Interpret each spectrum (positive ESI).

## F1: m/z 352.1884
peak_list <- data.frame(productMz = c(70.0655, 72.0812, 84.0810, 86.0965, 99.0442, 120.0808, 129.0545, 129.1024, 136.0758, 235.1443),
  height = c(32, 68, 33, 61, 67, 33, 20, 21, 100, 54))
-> By mass alone: 120.0808 C8H10N+, 86.0965 C5H12N+, 84.0810 C5H10N+, 72.0812 C4H10N+, 70.0655 C4H8N+. Observed at 0.7 min.

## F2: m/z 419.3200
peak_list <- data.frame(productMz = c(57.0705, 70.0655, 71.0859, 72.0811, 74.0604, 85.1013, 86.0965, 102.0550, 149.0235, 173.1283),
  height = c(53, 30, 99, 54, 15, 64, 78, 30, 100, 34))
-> By mass alone: 102.0550 C4H8NO2+, 86.0965 C5H12N+, 85.1013 C6H13+, 74.0604 C3H8NO+, 72.0811 C4H10N+, 71.0859 C5H11+, 70.0655 C4H8N+, 57.0705 C4H9+. Observed at 1.1 min.

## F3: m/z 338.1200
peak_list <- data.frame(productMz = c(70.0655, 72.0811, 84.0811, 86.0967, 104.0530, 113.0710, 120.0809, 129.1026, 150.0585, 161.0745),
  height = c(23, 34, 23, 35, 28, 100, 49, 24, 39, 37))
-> Ion formula probably C12H24N3O4S2+. Estimated probability 0.58. Observed at 1.4 min.
Annotated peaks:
  161.0745: C6H13N2OS+
  150.0585: C5H12NO2S+
  129.1026: C6H13N2O+
  120.0809: C8H10N+
  113.0710: C5H9N2O+
  104.0530: C4H10NS+
  86.0967: C5H12N+
  84.0811: C5H10N+
  72.0811: C4H10N+
  70.0655: C4H8N+
Structure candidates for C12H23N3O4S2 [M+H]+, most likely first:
  0.39 Gly-Met-Met, CSCCC(NC(=O)C(CCSC)NC(=O)CN)C(=O)O
  0.08 Met-Gly-Met, CSCCC(N)C(=O)NCC(=O)NC(CCSC)C(=O)O
  0.53 something else

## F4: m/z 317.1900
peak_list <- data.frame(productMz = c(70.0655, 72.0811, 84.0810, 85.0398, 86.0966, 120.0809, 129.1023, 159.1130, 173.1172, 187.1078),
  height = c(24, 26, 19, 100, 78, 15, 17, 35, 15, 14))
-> Candidate ion formulas, none certain: C15H29N2O3S+ (score 0.09, explains 94%). By mass alone: 86.0966 C5H12N+, 85.0398 C3H5N2O+, 84.0810 C5H10N+, 72.0811 C4H10N+, 70.0655 C4H8N+. Observed at 1.9 min.

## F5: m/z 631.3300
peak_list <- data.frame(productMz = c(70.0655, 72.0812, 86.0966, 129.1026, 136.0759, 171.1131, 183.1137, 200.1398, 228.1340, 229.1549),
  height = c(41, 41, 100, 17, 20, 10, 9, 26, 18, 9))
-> By mass alone: 129.1026 C6H13N2O+, 86.0966 C5H12N+, 72.0812 C4H10N+, 70.0655 C4H8N+. Observed at 2.1 min.

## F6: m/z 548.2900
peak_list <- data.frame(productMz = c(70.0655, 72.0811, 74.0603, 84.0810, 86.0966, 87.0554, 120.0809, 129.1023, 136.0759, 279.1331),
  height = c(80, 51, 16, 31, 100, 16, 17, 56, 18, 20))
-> By mass alone: 120.0809 C8H10N+, 87.0554 C3H7N2O+, 86.0966 C5H12N+, 84.0810 C5H10N+, 74.0603 C3H8NO+, 72.0811 C4H10N+, 70.0655 C4H8N+. Observed at 2.3 min.

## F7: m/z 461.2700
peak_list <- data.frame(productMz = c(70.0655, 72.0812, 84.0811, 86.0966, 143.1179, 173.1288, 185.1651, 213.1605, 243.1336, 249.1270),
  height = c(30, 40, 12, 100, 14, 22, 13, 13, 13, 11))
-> By mass alone: 86.0966 C5H12N+, 84.0811 C5H10N+, 72.0812 C4H10N+, 70.0655 C4H8N+. Observed at 2.4 min.

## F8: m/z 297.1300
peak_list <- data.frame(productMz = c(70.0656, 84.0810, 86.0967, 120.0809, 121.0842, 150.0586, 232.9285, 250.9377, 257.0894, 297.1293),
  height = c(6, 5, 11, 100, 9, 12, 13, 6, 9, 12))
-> By mass alone: 86.0967 C5H12N+, 84.0810 C5H10N+, 70.0656 C4H8N+. Observed at 2.4 min.

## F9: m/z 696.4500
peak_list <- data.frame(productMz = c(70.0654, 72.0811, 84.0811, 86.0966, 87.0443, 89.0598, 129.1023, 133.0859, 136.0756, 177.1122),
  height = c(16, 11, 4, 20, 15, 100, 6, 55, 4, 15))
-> By mass alone: 89.0598 C4H9O2+, 87.0443 C4H7O2+, 86.0966 C5H12N+, 72.0811 C4H10N+, 70.0654 C4H8N+. Observed at 2.7 min.

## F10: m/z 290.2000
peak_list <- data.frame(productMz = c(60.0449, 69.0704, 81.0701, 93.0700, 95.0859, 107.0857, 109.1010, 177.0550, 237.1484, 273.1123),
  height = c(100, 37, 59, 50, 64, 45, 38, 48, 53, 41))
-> By mass alone: 109.1010 C8H13+, 95.0859 C7H11+, 81.0701 C6H9+, 69.0704 C5H9+, 60.0449 C2H6NO+. Observed at 3.0 min.

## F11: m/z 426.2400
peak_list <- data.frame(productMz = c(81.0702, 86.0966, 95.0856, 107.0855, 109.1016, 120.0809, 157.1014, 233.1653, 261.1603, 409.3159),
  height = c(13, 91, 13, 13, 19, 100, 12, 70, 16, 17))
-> [M+H]+ of C24H31N3O4; a weak lead is Leu-Phe-Phe, CC(C)CC(N)C(=O)NC(Cc1ccccc1)C(=O)NC(Cc1ccccc1)C(=O)O or something close to it. Likely class: Polypeptides. Estimated probability 0.52. Observed at 3.0 min.
Annotated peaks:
  261.1603: C15H21N2O2+
  233.1653: C14H21N2O+
  157.1014: C12H13+
  120.0809: C8H10N+
  109.1016: C8H13+
  107.0855: C8H11+
  95.0856: C7H11+
  86.0966: C5H12N+
  81.0702: C6H9+
Structure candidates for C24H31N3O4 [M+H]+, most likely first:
  0.25 Phe-Leu-Phe, CC(C)CC(NC(=O)C(N)Cc1ccccc1)C(=O)NC(Cc1ccccc1)C(=O)O
  0.14 Leu-Phe-Phe, CC(C)CC(N)C(=O)NC(Cc1ccccc1)C(=O)NC(Cc1ccccc1)C(=O)O
  0.04 Phe-Phe-Leu, CC(C)CC(NC(=O)C(Cc1ccccc1)NC(=O)C(N)Cc1ccccc1)C(=O)O
  0.03 Phe-Ile-Phe, CCC(C)C(NC(=O)C(N)Cc1ccccc1)C(=O)NC(Cc1ccccc1)C(=O)O
  0.54 something else

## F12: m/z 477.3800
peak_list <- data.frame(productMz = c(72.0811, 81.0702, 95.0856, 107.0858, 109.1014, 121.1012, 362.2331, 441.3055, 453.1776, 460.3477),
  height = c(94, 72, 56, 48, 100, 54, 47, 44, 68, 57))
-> By mass alone: 121.1012 C9H13+, 109.1014 C8H13+, 107.0858 C8H11+, 95.0856 C7H11+, 81.0702 C6H9+, 72.0811 C4H10N+. Observed at 3.2 min.

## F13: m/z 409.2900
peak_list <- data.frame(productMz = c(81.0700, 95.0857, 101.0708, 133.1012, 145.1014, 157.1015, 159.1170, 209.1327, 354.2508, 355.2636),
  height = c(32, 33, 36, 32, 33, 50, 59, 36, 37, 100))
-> By mass alone: 159.1170 C12H15+, 157.1015 C12H13+, 145.1014 C11H13+, 133.1012 C10H13+, 101.0708 C4H9N2O+, 95.0857 C7H11+, 81.0700 C6H9+. Observed at 3.5 min.

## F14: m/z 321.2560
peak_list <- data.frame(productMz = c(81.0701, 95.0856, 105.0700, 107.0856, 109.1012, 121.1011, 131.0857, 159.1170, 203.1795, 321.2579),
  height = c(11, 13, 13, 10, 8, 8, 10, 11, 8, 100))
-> Ion formula probably C24H33+. This spectrum alone may not be enough to confirm it. Estimated probability 0.59. Observed at 5.0 min.
Annotated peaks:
  321.2579: C24H33+ (precursor)
  203.1795: C15H23+
  159.1170: C12H15+
  131.0857: C10H11+
  121.1011: C9H13+
  109.1012: C8H13+
  107.0856: C8H11+
  105.0700: C8H9+
  95.0856: C7H11+
  81.0701: C6H9+
Structure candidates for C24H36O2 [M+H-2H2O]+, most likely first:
  0.20 CC12CCC(O)CC1=CC(O)C1C2CCC2(C)C(C3=CCCC3)CCC12
  0.04 CC#CC(C)(O)C1CCC2C3CC=C4CC(O)CCC4(C)C3CCC21C
  0.04 CC12CCC(C3=CCCC3)CC1=CC(O)C1C2CCC2(C)C(O)CCC12
  0.72 something else

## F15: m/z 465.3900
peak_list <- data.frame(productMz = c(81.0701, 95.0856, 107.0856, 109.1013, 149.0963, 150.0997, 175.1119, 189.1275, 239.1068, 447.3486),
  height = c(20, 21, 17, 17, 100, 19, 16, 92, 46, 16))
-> By mass alone: 109.1013 C8H13+, 107.0856 C8H11+, 95.0856 C7H11+, 81.0701 C6H9+. Observed at 5.2 min.

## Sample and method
Source: Rattus norvegicus
MS platform: Q Exactive
Study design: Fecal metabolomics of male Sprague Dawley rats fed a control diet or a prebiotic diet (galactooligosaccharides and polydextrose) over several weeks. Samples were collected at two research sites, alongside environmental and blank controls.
Material: feces
Dataset: ONR RatStudy
Keywords: Sleep Deprivation
MassIVE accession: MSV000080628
